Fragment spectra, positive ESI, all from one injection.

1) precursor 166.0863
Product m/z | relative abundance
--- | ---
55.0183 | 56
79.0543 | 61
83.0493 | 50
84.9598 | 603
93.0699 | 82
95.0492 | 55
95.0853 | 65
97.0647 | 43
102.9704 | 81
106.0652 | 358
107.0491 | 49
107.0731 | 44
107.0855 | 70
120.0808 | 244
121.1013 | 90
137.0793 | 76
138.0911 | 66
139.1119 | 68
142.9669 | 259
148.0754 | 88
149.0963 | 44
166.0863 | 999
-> Ion C9H12NO2+, likely [M+H]+ of C9H11NO2; structure open. tR 185 s.

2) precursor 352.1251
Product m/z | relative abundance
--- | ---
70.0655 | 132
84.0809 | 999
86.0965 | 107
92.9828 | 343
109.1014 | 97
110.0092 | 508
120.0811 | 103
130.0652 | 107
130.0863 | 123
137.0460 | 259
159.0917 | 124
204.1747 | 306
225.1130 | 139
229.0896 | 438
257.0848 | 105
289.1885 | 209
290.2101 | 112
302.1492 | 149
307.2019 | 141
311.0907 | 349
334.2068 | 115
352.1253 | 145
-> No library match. No formula scored well. Small ions: 159.0917 C10H11N2+, 137.0460 C5H5N4O+, 130.0863 C6H12NO2+, 130.0652 C9H8N+, 120.0811 C8H10N+, 109.1014 C8H13+, 86.0965 C5H12N+, 84.0809 C5H10N+, 70.0655 C4H8N+. tR 191 s.

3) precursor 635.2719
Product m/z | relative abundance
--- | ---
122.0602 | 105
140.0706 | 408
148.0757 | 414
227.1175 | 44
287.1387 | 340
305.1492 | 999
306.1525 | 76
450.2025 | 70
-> Ion formula probably C31H41N2O12+. The selected precursor is its M+2 isotope peak. tR 182 s.

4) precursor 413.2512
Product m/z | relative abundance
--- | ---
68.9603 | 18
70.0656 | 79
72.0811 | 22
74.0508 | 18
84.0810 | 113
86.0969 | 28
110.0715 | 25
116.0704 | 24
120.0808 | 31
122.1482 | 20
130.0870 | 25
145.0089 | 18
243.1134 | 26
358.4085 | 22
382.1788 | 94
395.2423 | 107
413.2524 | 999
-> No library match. No formula scored well. Small ions: 130.0870 C6H12NO2+, 120.0808 C8H10N+, 116.0704 C5H10NO2+, 110.0715 C5H8N3+, 86.0969 C5H12N+, 84.0810 C5H10N+, 72.0811 C4H10N+, 70.0656 C4H8N+. tR 190 s.

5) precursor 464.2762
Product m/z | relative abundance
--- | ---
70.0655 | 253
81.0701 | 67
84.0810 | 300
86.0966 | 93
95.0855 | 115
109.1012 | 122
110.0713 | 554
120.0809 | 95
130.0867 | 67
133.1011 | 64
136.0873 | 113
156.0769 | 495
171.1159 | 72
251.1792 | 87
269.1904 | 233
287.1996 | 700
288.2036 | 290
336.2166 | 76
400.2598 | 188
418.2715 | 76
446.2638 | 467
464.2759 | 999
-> Ion formula probably C24H38N3O6+. This ion alone may not settle the call. tR 185 s.
Fragment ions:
- 464.2759: C24H38N3O6+ precursor
- 446.2638: C24H36N3O5+
- 418.2715: C23H36N3O4+
- 400.2598: C23H34N3O3+
- 336.2166: C19H30NO4+
- 269.1904: C19H25O+
- 251.1792: C19H23+
- 156.0769: C6H10N3O2+
- 136.0873: C7H10N3+
- 133.1011: C10H13+
- 130.0867: C6H12NO2+
- 120.0809: C8H10N+
- 110.0713: C5H8N3+
- 109.1012: C8H13+
- 95.0855: C7H11+
- 86.0966: C5H12N+
- 84.0810: C5H10N+
- 81.0701: C6H9+
- 70.0655: C4H8N+

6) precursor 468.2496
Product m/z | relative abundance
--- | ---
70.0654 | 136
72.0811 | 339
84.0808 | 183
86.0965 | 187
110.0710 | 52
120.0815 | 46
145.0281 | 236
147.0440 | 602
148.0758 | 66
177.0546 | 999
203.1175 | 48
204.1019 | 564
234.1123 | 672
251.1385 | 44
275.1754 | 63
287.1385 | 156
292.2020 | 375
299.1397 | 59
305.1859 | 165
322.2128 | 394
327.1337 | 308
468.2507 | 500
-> [M+H]+ of C26H33N3O5; a weak lead is COc1cc(C=CC(=O)NCCCCNCCCNC(=O)C=Cc2ccc(O)cc2)ccc1O or something close to it. tR 184 s.
Candidates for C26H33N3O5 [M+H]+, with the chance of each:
- COc1cc(C=CC(=O)NCCCN(CCCCN)C(=O)C=Cc2ccc(O)cc2)ccc1O 0.22
- COc1cc(C=CC(=O)N(CCCCN)CCCNC(=O)C=Cc2ccc(O)cc2)ccc1O 0.21
- COc1cc(C=CC(=O)N(CCCN)CCCCNC(=O)C=Cc2ccc(O)cc2)ccc1O 0.05
- COc1cc(C=CC(=O)NCCCCNCCCNC(=O)C=Cc2ccc(O)cc2)ccc1O 0.03
- none of these 0.49
Fragment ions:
- 468.2507: C26H34N3O5+ precursor
- 327.1337: C18H19N2O4+
- 322.2128: C17H28N3O3+
- 305.1859: C17H25N2O3+
- 299.1397: C17H19N2O3+
- 292.2020: C16H26N3O2+
- 287.1385: C16H19N2O3+
- 275.1754: C16H23N2O2+
- 251.1385: C13H19N2O3+
- 234.1123: C13H16NO3+
- 204.1019: C12H14NO2+
- 203.1175: C12H15N2O+
- 177.0546: C10H9O3+
- 148.0758: C9H10NO+
- 147.0440: C9H7O2+
- 145.0281: C9H5O2+
- 120.0815: C8H10N+
- 110.0710: C5H8N3+
- 86.0965: C5H12N+
- 84.0808: C5H10N+
- 72.0811: C4H10N+
- 70.0654: C4H8N+

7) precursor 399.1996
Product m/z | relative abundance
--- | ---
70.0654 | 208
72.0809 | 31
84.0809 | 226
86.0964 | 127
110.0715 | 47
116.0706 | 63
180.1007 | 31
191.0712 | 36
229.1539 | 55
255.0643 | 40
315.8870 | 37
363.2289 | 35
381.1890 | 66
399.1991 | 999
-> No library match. No formula scored well. Precursor loses H2O to 381.1890. Small ions: 116.0706 C5H10NO2+, 110.0715 C5H8N3+, 86.0964 C5H12N+, 84.0809 C5H10N+, 72.0809 C4H10N+, 70.0654 C4H8N+. tR 182 s.

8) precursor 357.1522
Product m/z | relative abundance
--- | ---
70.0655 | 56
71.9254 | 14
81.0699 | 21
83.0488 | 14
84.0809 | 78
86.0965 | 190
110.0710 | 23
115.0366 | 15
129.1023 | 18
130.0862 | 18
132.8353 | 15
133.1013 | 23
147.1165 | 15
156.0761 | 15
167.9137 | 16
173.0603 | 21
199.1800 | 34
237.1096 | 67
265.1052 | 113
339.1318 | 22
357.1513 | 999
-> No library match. No formula scored well. Small ions: 147.1165 C11H15+, 133.1013 C10H13+, 130.0862 C6H12NO2+, 129.1023 C6H13N2O+, 110.0710 C5H8N3+, 86.0965 C5H12N+, 84.0809 C5H10N+, 81.0699 C6H9+, 70.0655 C4H8N+. tR 184 s.

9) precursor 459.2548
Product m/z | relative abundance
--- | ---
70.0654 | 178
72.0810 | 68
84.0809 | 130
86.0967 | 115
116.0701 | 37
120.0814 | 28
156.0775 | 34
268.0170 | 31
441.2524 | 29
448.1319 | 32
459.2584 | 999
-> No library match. Tentative formulas, best first: C18H39N2O11+ 0.15. Small ions: 120.0814 C8H10N+, 116.0701 C5H10NO2+, 86.0967 C5H12N+, 84.0809 C5H10N+, 72.0810 C4H10N+, 70.0654 C4H8N+. tR 188 s.

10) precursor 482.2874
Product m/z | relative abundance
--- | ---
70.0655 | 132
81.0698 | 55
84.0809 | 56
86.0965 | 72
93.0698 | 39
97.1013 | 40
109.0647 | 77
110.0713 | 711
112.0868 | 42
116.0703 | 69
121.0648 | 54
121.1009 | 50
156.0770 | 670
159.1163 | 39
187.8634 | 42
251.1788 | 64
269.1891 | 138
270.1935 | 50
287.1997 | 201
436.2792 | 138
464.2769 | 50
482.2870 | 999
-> Ion formula probably C24H40N3O7+. This scan alone may not settle the call. tR 186 s.
Fragment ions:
- 482.2870: C24H40N3O7+ precursor
- 464.2769: C24H38N3O6+
- 436.2792: C23H38N3O5+
- 251.1788: C19H23+
- 159.1163: C12H15+
- 156.0770: C6H10N3O2+
- 121.1009: C9H13+
- 121.0648: C8H9O+
- 116.0703: C5H10NO2+
- 112.0868: C5H10N3+
- 110.0713: C5H8N3+
- 109.0647: C7H9O+
- 97.1013: C7H13+
- 93.0698: C7H9+
- 86.0965: C5H12N+
- 84.0809: C5H10N+
- 81.0698: C6H9+
- 70.0655: C4H8N+

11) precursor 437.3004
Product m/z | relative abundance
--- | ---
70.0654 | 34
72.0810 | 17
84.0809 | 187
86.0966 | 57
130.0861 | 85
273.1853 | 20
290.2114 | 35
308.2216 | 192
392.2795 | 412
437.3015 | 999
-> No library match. Tentative formulas, best first: C24H41N2O5+ 0.78. Under C24H41N2O5+: assigned ions: 392.2795 C23H38NO4+, 308.2216 C18H30NO3+, 290.2114 C18H28NO2+, 273.1853 C18H25O2+, 130.0861 C6H12NO2+, 86.0966 C5H12N+, 84.0809 C5H10N+, 72.0810 C4H10N+, 70.0654 C4H8N+. Precursor loses CH3NO to 392.2795. tR 188 s.

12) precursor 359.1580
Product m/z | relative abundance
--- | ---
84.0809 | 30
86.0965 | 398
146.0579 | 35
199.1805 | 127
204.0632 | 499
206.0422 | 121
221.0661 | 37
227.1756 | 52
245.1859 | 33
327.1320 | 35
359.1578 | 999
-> Ion C17H24N2NaO5+, likely [M+Na]+ of C17H24N2O5; structure open. tR 188 s.
Fragment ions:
- 359.1578: C17H24N2NaO5+ precursor
- 327.1320: C16H20N2NaO4+
- 206.0422: C8H9NNaO4+
- 204.0632: C9H11NNaO3+
- 146.0579: C7H9NNaO+
- 86.0965: C5H12N+
- 84.0809: C5H10N+

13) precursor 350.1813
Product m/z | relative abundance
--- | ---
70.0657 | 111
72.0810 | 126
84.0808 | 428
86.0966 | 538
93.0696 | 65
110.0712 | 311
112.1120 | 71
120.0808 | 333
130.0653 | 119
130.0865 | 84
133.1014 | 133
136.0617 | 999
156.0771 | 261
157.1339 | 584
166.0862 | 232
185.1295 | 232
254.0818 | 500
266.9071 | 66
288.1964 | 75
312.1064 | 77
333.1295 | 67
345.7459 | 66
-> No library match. No formula scored well. Small ions: 157.1339 C8H17N2O+, 156.0771 C6H10N3O2+, 136.0617 C5H6N5+, 133.1014 C10H13+, 130.0865 C6H12NO2+, 130.0653 C9H8N+, 120.0808 C8H10N+, 112.1120 C7H14N+, 110.0712 C5H8N3+, 93.0696 C7H9+, 86.0966 C5H12N+, 84.0808 C5H10N+, 72.0810 C4H10N+, 70.0657 C4H8N+. tR 182 s.

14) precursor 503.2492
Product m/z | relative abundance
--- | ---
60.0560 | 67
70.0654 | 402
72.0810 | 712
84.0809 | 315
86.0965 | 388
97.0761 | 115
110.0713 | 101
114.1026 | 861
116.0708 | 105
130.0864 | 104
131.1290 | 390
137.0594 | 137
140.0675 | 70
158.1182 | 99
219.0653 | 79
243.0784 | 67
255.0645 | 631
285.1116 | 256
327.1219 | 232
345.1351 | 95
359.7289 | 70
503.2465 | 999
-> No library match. No formula scored well. Small ions: 158.1182 C8H16NO2+, 131.1290 C5H15N4+, 130.0864 C6H12NO2+, 116.0708 C5H10NO2+, 114.1026 C5H12N3+, 110.0713 C5H8N3+, 97.0761 C5H9N2+, 86.0965 C5H12N+, 84.0809 C5H10N+, 72.0810 C4H10N+, 70.0654 C4H8N+. tR 189 s.

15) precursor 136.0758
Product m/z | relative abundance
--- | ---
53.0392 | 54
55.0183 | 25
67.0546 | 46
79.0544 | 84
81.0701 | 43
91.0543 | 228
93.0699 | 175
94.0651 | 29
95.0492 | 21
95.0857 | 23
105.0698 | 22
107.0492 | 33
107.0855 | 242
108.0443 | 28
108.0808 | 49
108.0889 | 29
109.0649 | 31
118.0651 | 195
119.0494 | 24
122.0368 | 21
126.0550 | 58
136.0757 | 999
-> Ion formula C8H10NO+; adduct and structure open. tR 190 s.
Fragment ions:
- 136.0757: C8H10NO+ precursor
- 119.0494: C8H7O+
- 118.0651: C8H8N+
- 109.0649: C7H9O+
- 108.0808: C7H10N+
- 108.0443: C6H6NO+
- 107.0492: C7H7O+
- 95.0492: C6H7O+
- 94.0651: C6H8N+
- 93.0699: C7H9+
- 91.0543: C7H7+
- 81.0701: C6H9+
- 79.0544: C6H7+
- 67.0546: C5H7+
- 55.0183: C3H3O+
- 53.0392: C4H5+

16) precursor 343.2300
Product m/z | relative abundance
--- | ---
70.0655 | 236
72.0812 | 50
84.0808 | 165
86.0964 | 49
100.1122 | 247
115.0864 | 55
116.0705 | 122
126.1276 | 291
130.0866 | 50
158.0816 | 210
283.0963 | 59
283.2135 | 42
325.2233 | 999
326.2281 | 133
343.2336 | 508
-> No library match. No formula scored well. Small ions: 130.0866 C6H12NO2+, 126.1276 C8H16N+, 116.0705 C5H10NO2+, 115.0864 C5H11N2O+, 100.1122 C6H14N+, 84.0808 C5H10N+, 70.0655 C4H8N+. tR 185 s.

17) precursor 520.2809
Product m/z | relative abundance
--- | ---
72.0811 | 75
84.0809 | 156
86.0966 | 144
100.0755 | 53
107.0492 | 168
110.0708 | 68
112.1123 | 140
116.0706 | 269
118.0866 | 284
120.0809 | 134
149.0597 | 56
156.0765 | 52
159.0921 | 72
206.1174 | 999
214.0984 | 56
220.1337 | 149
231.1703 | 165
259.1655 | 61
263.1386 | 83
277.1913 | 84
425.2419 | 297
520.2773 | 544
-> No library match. Tentative formulas, best first: C30H38N3O5+ 0.32. Small ions: 159.0921 C10H11N2+, 156.0765 C6H10N3O2+, 120.0809 C8H10N+, 118.0866 C5H12NO2+, 116.0706 C5H10NO2+, 112.1123 C7H14N+, 110.0708 C5H8N3+, 107.0492 C7H7O+, 100.0755 C5H10NO+, 86.0966 C5H12N+, 84.0809 C5H10N+, 72.0811 C4H10N+. tR 184 s.

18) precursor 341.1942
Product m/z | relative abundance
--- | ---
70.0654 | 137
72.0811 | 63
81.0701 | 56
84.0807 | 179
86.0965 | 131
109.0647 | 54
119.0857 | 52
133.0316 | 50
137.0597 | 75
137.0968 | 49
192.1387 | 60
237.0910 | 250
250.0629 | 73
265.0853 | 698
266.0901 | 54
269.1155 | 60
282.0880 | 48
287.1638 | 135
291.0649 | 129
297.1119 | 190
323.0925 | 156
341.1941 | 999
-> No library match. No formula scored well. Precursor loses 3 H2O to 287.1638. Small ions: 137.0968 C9H13O+, 119.0857 C9H11+, 109.0647 C7H9O+, 86.0965 C5H12N+, 84.0807 C5H10N+, 81.0701 C6H9+, 72.0811 C4H10N+, 70.0654 C4H8N+. tR 182 s.

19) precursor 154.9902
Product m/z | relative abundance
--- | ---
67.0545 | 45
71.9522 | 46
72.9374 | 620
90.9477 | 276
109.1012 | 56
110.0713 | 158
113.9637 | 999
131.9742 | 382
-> Reads as inorganic or metal-containing ion. tR 191 s.

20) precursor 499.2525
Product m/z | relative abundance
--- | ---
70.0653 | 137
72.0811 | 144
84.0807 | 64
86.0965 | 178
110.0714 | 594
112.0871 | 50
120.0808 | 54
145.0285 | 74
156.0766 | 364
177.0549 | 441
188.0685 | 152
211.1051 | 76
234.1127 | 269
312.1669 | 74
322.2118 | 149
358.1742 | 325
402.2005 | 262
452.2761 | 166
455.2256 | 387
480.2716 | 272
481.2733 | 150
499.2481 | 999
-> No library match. No formula scored well. Small ions: 156.0766 C6H10N3O2+, 120.0808 C8H10N+, 112.0871 C5H10N3+, 110.0714 C5H8N3+, 86.0965 C5H12N+, 84.0807 C5H10N+, 72.0811 C4H10N+, 70.0653 C4H8N+. tR 187 s.

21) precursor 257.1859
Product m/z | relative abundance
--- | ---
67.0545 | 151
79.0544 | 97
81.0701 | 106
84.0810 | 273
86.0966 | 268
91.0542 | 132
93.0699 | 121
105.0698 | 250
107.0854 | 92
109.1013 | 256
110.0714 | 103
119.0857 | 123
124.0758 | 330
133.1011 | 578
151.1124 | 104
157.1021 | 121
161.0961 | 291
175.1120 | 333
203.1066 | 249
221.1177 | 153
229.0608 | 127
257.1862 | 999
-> Ion formula probably C13H25N2O3+. This scan alone may not settle the call. tR 182 s.
Fragment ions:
- 257.1862: C13H25N2O3+ precursor
- 175.1120: C12H15O+
- 161.0961: C11H13O+
- 157.1021: C12H13+
- 151.1124: C10H15O+
- 133.1011: C10H13+
- 124.0758: C7H10NO+
- 119.0857: C9H11+
- 109.1013: C8H13+
- 107.0854: C8H11+
- 105.0698: C8H9+
- 93.0699: C7H9+
- 91.0542: C7H7+
- 86.0966: C5H12N+
- 84.0810: C5H10N+
- 81.0701: C6H9+
- 79.0544: C6H7+
- 67.0545: C5H7+

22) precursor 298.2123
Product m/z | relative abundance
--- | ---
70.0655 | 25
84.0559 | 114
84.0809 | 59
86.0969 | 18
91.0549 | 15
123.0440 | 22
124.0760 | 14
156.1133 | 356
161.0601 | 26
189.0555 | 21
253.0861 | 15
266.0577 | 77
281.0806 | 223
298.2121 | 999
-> [M+H]+ of C15H27N3O3; best candidate, uncertain: CC(C)=CCCC(C(=O)O)C1CN(CCCCO)C(N)=N1. tR 189 s.
Candidates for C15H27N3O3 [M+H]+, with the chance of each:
- CC(C)=CCCC(C(=O)O)C1CN(CCCCO)C(N)=N1 0.54
- none of these 0.46
Fragment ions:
- 298.2121: C15H28N3O3+ precursor
- 161.0601: C10H9O2+
- 156.1133: C7H14N3O+
- 124.0760: C7H10NO+
- 123.0440: C7H7O2+
- 91.0549: C7H7+
- 86.0969: C5H12N+
- 84.0809: C5H10N+
- 84.0559: C3H6N3+
- 70.0655: C4H8N+

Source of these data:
Species: Mus musculus
Acquired on: Q Exactive
Latitude and longitude as deposited: 42.06 N, 87.67 W
Sleep: ad libitum
Material: stool
Extract: methanol-water (1:1)
Treatment: BBS (control)
Method: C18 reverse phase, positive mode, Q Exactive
Strain: C57BL/6N
Time: post stress
Title: ONR Primary - Stool
